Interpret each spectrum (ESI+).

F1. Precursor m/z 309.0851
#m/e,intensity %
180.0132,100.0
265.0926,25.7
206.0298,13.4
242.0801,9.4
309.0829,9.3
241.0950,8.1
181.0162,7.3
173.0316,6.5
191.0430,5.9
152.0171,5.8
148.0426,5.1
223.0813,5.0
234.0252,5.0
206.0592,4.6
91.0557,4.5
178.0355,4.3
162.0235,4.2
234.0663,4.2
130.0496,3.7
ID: Candidate ion formulas, none certain: C12H13N4O6+ (78% of fragment height). Elutes at 2.0 min.

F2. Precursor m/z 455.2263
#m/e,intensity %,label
279.1945,100.0,C15H28NaO3+
281.1735,52.9,C14H26NaO4+
280.1980,16.6,
455.2255,5.6,precursor
282.1768,4.4,
437.2152,3.0,
165.0925,3.0,
ID: Tentative composition C21H36NaO9+. (p = 0.62). Elutes at 4.1 min.

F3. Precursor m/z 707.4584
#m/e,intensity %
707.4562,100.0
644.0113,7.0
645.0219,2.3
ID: Composition C34H68NaO13+; not identified further. Another ion of the same compound would help confirm this. Elutes at 7.0 min.

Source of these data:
Source: Homo sapiens
Acquired on: maXis
Run details: treatment: before probiotic supplement; material: urine; method: C18 RP-UHPLC, positive, Bruker maXis Impact; clinical group: pregnant
Project: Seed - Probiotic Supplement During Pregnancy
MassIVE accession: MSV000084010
